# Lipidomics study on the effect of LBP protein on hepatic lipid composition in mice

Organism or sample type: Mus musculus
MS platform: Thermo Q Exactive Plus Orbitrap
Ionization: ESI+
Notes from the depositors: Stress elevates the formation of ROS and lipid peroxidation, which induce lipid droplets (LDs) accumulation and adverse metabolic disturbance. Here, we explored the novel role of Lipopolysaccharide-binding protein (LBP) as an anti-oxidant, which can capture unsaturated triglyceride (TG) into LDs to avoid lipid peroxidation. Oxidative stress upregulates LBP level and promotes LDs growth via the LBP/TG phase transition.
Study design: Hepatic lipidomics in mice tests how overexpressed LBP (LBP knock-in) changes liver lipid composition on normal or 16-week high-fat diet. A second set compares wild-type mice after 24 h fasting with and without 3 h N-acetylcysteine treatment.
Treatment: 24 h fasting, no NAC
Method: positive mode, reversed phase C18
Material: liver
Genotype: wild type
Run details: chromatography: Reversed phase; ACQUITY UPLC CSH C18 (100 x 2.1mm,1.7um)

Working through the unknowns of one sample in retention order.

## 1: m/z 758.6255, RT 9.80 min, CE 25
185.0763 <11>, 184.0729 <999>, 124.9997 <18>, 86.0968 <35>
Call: Probably SM 38:2;O2, C43H85N2O6P, as [M+H]+. The selected precursor is its M+1 isotope peak. Confidence 0.85. The spectrum may be mixed.

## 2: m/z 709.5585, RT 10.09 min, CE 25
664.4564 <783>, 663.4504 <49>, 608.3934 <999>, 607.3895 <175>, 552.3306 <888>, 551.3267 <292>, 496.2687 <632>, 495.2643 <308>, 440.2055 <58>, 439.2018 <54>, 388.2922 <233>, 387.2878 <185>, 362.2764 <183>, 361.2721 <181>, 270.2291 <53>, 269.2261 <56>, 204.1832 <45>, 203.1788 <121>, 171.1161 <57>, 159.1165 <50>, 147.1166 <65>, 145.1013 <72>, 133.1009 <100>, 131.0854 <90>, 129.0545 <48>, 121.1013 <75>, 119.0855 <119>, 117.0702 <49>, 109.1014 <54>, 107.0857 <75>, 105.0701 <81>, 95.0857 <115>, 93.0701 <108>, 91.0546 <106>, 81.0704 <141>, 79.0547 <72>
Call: Tentative composition C45H74NO5+. The selected precursor is its M+1 isotope peak. The spectrum may be mixed.

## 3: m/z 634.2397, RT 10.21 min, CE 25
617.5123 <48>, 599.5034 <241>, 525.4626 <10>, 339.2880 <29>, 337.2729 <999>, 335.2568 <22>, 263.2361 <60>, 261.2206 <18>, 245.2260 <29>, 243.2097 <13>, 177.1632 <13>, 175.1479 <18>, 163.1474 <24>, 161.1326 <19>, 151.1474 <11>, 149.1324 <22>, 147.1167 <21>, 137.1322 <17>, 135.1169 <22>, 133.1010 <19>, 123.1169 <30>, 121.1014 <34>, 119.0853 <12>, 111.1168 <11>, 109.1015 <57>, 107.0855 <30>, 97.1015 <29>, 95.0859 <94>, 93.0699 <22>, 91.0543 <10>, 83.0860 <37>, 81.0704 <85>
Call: Low-mass fragments fit 109.1015 C8H13+, 95.0859 C7H11+, 81.0704 C6H9+. The spectrum may be mixed.

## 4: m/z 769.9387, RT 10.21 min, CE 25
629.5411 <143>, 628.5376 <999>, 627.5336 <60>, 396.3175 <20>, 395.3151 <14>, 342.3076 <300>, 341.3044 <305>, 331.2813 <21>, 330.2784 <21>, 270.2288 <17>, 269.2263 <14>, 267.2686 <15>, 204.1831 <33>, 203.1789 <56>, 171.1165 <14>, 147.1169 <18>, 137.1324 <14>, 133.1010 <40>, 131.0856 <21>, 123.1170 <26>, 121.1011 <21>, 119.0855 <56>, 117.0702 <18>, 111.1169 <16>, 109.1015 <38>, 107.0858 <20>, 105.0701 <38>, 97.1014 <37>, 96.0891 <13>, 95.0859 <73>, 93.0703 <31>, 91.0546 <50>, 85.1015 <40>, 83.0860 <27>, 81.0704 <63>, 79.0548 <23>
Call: Low-mass fragments fit 119.0855 C9H11+, 95.0859 C7H11+, 91.0546 C7H7+, 81.0704 C6H9+. The spectrum may be mixed.

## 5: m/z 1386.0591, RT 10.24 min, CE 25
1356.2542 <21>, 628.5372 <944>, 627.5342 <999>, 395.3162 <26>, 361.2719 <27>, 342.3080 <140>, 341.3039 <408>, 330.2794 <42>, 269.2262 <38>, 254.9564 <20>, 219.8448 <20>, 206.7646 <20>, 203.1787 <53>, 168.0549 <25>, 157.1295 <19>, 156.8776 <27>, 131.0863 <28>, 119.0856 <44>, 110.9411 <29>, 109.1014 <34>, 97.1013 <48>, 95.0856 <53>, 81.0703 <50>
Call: Low-mass fragments fit 95.0856 C7H11+, 81.0703 C6H9+.

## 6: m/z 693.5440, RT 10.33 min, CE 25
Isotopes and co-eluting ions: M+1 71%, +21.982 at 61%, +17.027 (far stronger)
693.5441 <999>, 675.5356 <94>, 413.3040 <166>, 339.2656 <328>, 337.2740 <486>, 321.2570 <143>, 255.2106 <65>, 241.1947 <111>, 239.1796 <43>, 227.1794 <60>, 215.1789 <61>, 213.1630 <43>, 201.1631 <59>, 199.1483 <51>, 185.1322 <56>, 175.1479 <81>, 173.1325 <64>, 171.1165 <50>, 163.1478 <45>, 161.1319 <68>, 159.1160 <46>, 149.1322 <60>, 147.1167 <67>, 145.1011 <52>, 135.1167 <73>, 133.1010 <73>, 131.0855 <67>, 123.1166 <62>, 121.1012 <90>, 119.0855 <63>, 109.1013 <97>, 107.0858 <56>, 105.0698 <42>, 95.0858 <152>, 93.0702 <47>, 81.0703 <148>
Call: Tentative composition C45H73O5+. Confidence 0.60.
Annotated peaks: 81.0703 C6H9+; 93.0702 C7H9+; 95.0858 C7H11+; 105.0698 C8H9+; 107.0858 C8H11+; 109.1013 C8H13+; 119.0855 C9H11+; 121.1012 C9H13+; 123.1166 C9H15+; 131.0855 C10H11+; 133.1010 C10H13+; 135.1167 C10H15+; 145.1011 C11H13+; 147.1167 C11H15+; 149.1322 C11H17+; 161.1319 C12H17+; 163.1478 C12H19+; 171.1165 C13H15+; 173.1325 C13H17+; 175.1479 C13H19+; 185.1322 C14H17+; 199.1483 C15H19+; 215.1789 C16H23+; 227.1794 C17H23+; 239.1796 C18H23+; 241.1947 C18H25+; 255.2106 C19H27+; 321.2570 C24H33+; 337.2740 C21H37O3+; 413.3040 C27H41O3+; 675.5356 C45H71O4+ (H2O lost); 693.5441 C45H73O5+ precursor

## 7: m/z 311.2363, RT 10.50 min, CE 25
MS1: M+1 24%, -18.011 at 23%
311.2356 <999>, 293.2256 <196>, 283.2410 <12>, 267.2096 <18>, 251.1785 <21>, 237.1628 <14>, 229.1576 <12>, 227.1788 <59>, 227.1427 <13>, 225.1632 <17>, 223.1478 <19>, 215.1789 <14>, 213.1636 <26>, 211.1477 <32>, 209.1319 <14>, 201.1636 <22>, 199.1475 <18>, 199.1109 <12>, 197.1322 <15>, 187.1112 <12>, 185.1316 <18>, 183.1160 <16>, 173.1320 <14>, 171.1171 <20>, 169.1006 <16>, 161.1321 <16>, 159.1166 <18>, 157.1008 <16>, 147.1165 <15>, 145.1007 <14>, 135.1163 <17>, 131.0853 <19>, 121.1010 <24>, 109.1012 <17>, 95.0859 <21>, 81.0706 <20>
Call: Formula candidates: C22H31O+ 0.94. Assuming C22H31O+: main product ions: 293.2256 C22H29+, 227.1427 C16H19O+, 223.1478 C17H19+, 215.1789 C16H23+, 213.1636 C16H21+, 211.1477 C16H19+, 201.1636 C15H21+, 197.1322 C15H17+, 187.1112 C13H15O+, 173.1320 C13H17+, 171.1171 C13H15+, 169.1006 C13H13+, 161.1321 C12H17+, 159.1166 C12H15+, 157.1008 C12H13+, 147.1165 C11H15+, 145.1007 C11H13+, 135.1163 C10H15+, 131.0853 C10H11+, 121.1010 C9H13+, 109.1012 C8H13+, 95.0859 C7H11+, 81.0706 C6H9+.

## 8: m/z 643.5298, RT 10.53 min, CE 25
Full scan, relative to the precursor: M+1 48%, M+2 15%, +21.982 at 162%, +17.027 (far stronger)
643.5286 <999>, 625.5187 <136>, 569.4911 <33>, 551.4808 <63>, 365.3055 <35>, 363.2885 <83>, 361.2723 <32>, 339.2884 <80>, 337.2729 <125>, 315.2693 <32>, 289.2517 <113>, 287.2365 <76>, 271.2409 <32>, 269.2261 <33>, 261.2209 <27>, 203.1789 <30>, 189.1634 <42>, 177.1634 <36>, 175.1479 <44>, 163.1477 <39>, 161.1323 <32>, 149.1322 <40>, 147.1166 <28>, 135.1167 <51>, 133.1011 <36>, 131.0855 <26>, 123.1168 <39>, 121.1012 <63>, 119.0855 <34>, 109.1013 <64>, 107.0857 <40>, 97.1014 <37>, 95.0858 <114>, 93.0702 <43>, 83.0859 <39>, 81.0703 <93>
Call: Tentative composition C41H71O5+. Confidence 0.68.
Annotated peaks: 81.0703 C6H9+; 83.0859 C6H11+; 93.0702 C7H9+; 95.0858 C7H11+; 97.1014 C7H13+; 107.0857 C8H11+; 109.1013 C8H13+; 119.0855 C9H11+; 121.1012 C9H13+; 123.1168 C9H15+; 131.0855 C10H11+; 133.1011 C10H13+; 135.1167 C10H15+; 147.1166 C11H15+; 149.1322 C11H17+; 161.1323 C12H17+; 163.1477 C12H19+; 175.1479 C13H19+; 177.1634 C13H21+; 189.1634 C14H21+; 203.1789 C15H23+; 261.2209 C18H29O+; 269.2261 C20H29+; 287.2365 C20H31O+; 315.2693 C22H35O+; 337.2729 C21H37O3+; 363.2885 C23H39O3+; 365.3055 C23H41O3+; 625.5187 C41H69O4+ (H2O lost); 643.5286 C41H71O5+ precursor

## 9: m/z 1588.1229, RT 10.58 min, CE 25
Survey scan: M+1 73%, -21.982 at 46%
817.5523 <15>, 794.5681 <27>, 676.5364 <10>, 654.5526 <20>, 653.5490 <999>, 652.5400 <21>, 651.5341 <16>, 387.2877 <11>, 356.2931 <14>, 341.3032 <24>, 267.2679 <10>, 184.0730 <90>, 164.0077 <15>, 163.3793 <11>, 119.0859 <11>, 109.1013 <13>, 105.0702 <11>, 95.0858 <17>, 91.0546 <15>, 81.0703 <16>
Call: Tentative composition C90H161N2O16P2+. Another ion of the same compound would help confirm this. Much of the strong signal is not assigned to this ion.

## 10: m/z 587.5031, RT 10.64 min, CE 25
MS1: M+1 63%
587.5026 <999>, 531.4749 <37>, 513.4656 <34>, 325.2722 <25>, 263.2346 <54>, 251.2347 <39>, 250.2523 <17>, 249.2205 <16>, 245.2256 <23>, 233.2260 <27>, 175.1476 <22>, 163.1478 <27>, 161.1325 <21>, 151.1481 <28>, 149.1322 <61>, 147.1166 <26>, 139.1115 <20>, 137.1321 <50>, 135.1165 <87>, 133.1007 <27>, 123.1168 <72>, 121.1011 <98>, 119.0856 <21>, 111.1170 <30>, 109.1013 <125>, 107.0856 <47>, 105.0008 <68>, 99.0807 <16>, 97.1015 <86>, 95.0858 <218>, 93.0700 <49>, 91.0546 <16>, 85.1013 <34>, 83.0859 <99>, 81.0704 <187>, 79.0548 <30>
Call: Tentative composition C38H67O4+.
Annotated peaks: 79.0548 C6H7+; 81.0704 C6H9+; 83.0859 C6H11+; 85.1013 C6H13+; 91.0546 C7H7+; 93.0700 C7H9+; 95.0858 C7H11+; 97.1015 C7H13+; 99.0807 C6H11O+; 107.0856 C8H11+; 109.1013 C8H13+; 111.1170 C8H15+; 119.0856 C9H11+; 121.1011 C9H13+; 123.1168 C9H15+; 133.1007 C10H13+; 135.1165 C10H15+; 137.1321 C10H17+; 139.1115 C9H15O+; 147.1166 C11H15+; 149.1322 C11H17+; 151.1481 C11H19+; 161.1325 C12H17+; 163.1478 C12H19+; 175.1476 C13H19+; 233.2260 C17H29+; 513.4656 C35H61O2+ (C3H6O2 lost); 587.5026 C38H67O4+ precursor

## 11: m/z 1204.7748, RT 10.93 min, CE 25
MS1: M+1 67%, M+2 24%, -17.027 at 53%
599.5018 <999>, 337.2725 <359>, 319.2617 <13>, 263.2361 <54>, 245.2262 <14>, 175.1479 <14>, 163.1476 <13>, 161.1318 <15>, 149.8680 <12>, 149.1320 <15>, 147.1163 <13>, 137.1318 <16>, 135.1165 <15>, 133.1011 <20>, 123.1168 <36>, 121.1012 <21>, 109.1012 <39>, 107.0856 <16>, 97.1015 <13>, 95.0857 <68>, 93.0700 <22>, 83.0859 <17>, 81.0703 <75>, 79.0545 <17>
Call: Tentative composition C63H116NO16P2+. Another ion of the same compound would help confirm this. Much of the strong signal is not assigned to this ion.

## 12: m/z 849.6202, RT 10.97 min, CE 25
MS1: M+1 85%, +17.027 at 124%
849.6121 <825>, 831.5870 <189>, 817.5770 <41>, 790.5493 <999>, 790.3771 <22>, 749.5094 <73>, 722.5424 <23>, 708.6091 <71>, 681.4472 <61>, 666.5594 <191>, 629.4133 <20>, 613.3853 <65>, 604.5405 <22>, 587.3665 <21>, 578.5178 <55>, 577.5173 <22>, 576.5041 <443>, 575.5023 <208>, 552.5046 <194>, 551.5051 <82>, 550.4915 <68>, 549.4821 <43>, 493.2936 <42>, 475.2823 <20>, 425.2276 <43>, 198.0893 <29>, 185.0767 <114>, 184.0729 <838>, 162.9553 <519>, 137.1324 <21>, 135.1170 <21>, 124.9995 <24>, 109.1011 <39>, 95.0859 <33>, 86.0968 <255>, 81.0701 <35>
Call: Neutral losses: C3H9N to 790.5493. Low-mass fragments fit 86.0968 C5H12N+.

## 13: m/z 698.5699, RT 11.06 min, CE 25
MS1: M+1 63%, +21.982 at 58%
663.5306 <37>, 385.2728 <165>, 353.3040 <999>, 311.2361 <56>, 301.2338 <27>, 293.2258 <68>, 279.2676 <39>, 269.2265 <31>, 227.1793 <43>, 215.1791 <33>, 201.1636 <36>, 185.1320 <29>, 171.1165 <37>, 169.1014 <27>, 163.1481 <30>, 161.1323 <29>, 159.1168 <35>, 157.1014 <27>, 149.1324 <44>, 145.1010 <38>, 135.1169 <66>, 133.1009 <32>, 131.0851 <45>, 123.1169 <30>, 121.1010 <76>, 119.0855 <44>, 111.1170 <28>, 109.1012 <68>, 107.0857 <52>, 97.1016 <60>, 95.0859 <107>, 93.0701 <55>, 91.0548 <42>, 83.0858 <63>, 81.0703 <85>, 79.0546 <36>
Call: Composition C44H76NO5+; not identified further.

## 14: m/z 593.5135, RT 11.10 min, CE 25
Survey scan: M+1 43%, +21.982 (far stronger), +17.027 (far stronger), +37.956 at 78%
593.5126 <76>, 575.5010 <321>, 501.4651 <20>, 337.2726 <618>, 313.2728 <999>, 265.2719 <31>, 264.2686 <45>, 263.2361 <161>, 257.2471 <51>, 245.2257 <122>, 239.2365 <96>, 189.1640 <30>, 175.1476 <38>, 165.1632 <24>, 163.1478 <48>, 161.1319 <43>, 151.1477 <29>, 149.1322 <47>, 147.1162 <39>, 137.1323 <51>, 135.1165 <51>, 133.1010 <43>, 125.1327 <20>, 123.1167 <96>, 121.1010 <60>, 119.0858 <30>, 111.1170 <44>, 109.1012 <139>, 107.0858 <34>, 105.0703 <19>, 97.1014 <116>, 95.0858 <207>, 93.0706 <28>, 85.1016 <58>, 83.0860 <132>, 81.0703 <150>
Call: Composition C37H69O5+; not identified further.

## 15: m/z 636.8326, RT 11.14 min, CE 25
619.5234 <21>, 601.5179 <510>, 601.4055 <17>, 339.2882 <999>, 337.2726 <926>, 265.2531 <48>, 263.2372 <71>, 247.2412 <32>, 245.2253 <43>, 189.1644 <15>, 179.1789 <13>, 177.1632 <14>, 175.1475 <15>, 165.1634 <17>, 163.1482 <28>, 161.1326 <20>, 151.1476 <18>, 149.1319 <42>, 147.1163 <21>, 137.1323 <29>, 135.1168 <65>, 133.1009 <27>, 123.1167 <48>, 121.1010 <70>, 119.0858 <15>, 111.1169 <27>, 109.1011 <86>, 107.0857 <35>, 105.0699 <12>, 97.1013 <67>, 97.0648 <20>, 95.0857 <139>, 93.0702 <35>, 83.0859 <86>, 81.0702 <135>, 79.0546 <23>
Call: Low-mass fragments fit 135.1168 C10H15+, 121.1010 C9H13+, 109.1011 C8H13+, 97.1013 C7H13+, 95.0857 C7H11+, 83.0859 C6H11+, 81.0702 C6H9+. The spectrum may be mixed.

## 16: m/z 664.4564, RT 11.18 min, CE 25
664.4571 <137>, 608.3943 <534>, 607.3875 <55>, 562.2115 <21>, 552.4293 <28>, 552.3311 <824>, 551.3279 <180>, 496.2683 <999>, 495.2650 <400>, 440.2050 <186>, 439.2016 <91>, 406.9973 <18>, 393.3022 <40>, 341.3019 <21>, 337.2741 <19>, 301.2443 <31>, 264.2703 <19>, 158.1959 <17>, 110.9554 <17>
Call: Composition C42H64O4P+; not identified further. The selected precursor is its M+1 isotope peak. The spectrum may be mixed.
